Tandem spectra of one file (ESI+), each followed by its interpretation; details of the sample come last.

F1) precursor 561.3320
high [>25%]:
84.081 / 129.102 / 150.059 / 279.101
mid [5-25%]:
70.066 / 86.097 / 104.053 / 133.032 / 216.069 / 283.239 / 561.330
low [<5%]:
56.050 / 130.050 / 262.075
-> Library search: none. No confident formula. Small ions: 129.102 C6H13N2O+, 86.097 C5H12N+, 84.081 C5H10N+, 70.066 C4H8N+. Commonly read as 84.081 (lysine or pipecolate immonium), 70.066 (proline immonium), though other structures fit. RT = 266 s

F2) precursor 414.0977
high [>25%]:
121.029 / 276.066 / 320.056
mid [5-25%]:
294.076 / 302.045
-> Best ion formula, uncertain: C24H16NO6+. A better scan would help confirm this. RT = 269 s.
Peaks:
  m/z 320.056 C18H10NO5+ (loss of C6H6O)
  m/z 294.076 C17H12NO4+
  m/z 276.066 C17H10NO3+
  m/z 121.029 C7H5O2+

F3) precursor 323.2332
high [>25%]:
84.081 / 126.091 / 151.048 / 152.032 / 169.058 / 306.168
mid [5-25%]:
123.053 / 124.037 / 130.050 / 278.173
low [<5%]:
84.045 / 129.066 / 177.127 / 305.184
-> Composition C18H31N2O3+; not identified further. Another ion of the same compound would help confirm this. RT = 272 s

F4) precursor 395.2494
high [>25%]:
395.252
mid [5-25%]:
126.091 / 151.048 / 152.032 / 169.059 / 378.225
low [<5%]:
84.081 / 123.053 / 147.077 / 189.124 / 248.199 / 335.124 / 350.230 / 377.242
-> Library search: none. No confident formula. Small ions: 147.077 C5H11N2O3+, 126.091 C7H12NO+, 84.081 C5H10N+. Commonly read as 84.081 (lysine or pipecolate immonium), though other structures fit. RT = 273 s

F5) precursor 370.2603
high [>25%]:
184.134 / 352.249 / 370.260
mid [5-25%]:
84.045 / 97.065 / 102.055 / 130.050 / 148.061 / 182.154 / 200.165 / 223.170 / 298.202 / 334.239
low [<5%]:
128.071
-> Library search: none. Candidate ion formulas, none certain: C20H36NO5+ (97% of fragment height). If right, neutral C20H35NO5, [M+H]+. Assuming C20H36NO5+: fragment formulas: 352.249 C20H34NO4+, 334.239 C20H32NO3+, 298.202 C16H28NO4+, 223.170 C14H23O2+, 200.165 C11H22NO2+, 184.134 C10H18NO2+, 182.154 C11H20NO+, 148.061 C5H10NO4+, 130.050 C5H8NO3+, 128.071 C6H10NO2+, 102.055 C4H8NO2+, 97.065 C6H9O+, 84.045 C4H6NO+. Neutral losses: 2 H2O to 334.239. RT = 273 s

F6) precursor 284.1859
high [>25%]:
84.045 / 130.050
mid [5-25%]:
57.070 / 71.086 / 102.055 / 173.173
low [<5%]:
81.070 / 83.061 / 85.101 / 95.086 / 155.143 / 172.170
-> [M+H-H2O]+ of C15H27NO5, probably Glu-C10:0, CCCCCCCCCC(=O)NC(CCC(=O)O)C(=O)O. Class: Carboxylic acids and derivatives. RT = 273 s.
Peaks:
  m/z 155.143 C10H19O+ (*C(=O)CCCCCCCCC)
  m/z 130.050 C5H8NO3+
  m/z 102.055 C4H8NO2+
  m/z 95.086 C7H11+
  m/z 85.101 C6H13+ (*CCCCCC)
  m/z 84.045 C4H6NO+
  m/z 71.086 C5H11+ (*CCCCC)
  m/z 57.070 C4H9+ (*CCCC)
Ranked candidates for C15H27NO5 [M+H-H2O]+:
  Glu-C10:0, CCCCCCCCCC(=O)NC(CCC(=O)O)C(=O)O: 90%
  something else: 10%

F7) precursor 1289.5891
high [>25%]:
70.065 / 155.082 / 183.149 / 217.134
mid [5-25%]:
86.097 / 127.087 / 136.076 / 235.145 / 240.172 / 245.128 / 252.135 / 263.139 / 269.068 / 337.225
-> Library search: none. No confident formula. Small ions: 155.082 C7H11N2O2+, 136.076 C8H10NO+, 127.087 C6H11N2O+, 86.097 C5H12N+, 70.065 C4H8N+. Commonly read as 136.076 (tyrosine immonium), 70.065 (proline immonium), though other structures fit. RT = 275 s

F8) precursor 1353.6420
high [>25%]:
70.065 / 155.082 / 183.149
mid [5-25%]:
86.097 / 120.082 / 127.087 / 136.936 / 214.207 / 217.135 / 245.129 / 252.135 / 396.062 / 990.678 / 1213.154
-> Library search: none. No confident formula. Small ions: 155.082 C7H11N2O2+, 127.087 C6H11N2O+, 86.097 C5H12N+, 70.065 C4H8N+. Commonly read as 70.065 (proline immonium), though other structures fit. RT = 277 s

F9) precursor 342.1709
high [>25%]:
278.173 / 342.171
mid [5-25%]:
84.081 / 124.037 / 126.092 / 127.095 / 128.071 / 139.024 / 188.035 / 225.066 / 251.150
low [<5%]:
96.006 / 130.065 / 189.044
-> Likely formula C15H29NO4S ([M+Na]+, ion C15H29NNaO4S+). Another ion of the same compound would help confirm this. RT = 278 s.
Peaks:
  m/z 342.171 C15H29NNaO4S+ precursor
  m/z 278.173 C14H25NNaO3+ (loss of CH4OS)
  m/z 130.065 C9H8N+
  m/z 128.071 C6H10NO2+
  m/z 126.092 C7H12NO+
  m/z 124.037 C4H7NNaO2+
  m/z 96.006 C2H3NNaO2+
  m/z 84.081 C5H10N+

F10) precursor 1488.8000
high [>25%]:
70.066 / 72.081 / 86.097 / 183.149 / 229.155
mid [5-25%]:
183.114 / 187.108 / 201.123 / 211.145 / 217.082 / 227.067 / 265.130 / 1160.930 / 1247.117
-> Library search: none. No confident formula. Small ions: 86.097 C5H12N+, 72.081 C4H10N+, 70.066 C4H8N+. Commonly read as 86.097 (leucine or isoleucine immonium), 70.066 (proline immonium), though other structures fit. RT = 280 s

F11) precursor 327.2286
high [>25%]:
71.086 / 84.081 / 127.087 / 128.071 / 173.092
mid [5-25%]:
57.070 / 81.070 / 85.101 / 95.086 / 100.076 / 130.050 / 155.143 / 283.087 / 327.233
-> Best ion formula, uncertain: C17H31N2O4+. RT = 283 s.
Peaks:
  m/z 173.092 C7H13N2O3+
  m/z 155.143 C10H19O+
  m/z 130.050 C5H8NO3+
  m/z 128.071 C6H10NO2+
  m/z 127.087 C6H11N2O+
  m/z 100.076 C5H10NO+
  m/z 95.086 C7H11+
  m/z 85.101 C6H13+
  m/z 84.081 C5H10N+
  m/z 81.070 C6H9+
  m/z 71.086 C5H11+
  m/z 57.070 C4H9+

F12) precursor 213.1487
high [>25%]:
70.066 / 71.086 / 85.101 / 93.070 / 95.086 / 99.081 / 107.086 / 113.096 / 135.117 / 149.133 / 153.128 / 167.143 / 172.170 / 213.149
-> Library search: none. No confident formula. Neutral losses: CH2O2 to 167.143, C2H4O2 to 153.128, CH2O2 + H2O to 149.133. Small ions: 167.143 C11H19O+, 153.128 C10H17O+, 149.133 C11H17+, 135.117 C10H15+, 113.096 C7H13O+, 107.086 C8H11+, 99.081 C6H11O+, 95.086 C7H11+, 93.070 C7H9+, 85.101 C6H13+, 71.086 C5H11+. RT = 284 s

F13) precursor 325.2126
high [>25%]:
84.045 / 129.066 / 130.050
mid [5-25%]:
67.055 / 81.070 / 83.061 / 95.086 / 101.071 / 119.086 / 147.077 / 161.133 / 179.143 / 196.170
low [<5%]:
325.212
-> Likely formula C17H28N2O4 ([M+H]+, ion C17H29N2O4+). RT = 285 s.
Peaks:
  m/z 325.212 C17H29N2O4+ precursor
  m/z 196.170 C12H22NO+
  m/z 179.143 C12H19O+
  m/z 161.133 C12H17+
  m/z 147.077 C5H11N2O3+
  m/z 130.050 C5H8NO3+
  m/z 129.066 C5H9N2O2+
  m/z 119.086 C9H11+
  m/z 101.071 C4H9N2O+
  m/z 95.086 C7H11+
  m/z 84.045 C4H6NO+
  m/z 83.061 C4H7N2+
  m/z 81.070 C6H9+
  m/z 67.055 C5H7+

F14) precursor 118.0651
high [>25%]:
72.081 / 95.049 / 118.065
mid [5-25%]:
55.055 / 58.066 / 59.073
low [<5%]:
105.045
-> Composition C8H8N+; not identified further. RT = 286 s

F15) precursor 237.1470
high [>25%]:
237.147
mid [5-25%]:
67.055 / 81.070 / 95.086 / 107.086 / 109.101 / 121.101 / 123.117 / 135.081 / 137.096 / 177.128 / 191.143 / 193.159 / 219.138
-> Best ion formula, uncertain: C12H22NaO3+. The call may need more than this one scan. RT = 287 s.
Peaks:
  m/z 237.147 C12H22NaO3+ precursor
  m/z 177.128 C12H17O+ (loss of H5NaO2)
  m/z 137.096 C9H13O+
  m/z 135.081 C9H11O+
  m/z 123.117 C9H15+
  m/z 121.101 C9H13+
  m/z 109.101 C8H13+
  m/z 107.086 C8H11+
  m/z 95.086 C7H11+
  m/z 81.070 C6H9+
  m/z 67.055 C5H7+

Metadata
Organism listed for the study: Bacteria
Mass spectrometer: Q Exactive
Preparation in this study: Methanol extraction of cultures; C18 reversed-phase UHPLC, Thermo Q Exactive, positive polarity data-dependent LC-MS/MS.
Strain: JB182
Dataset: Cheese culture extracts 20190516
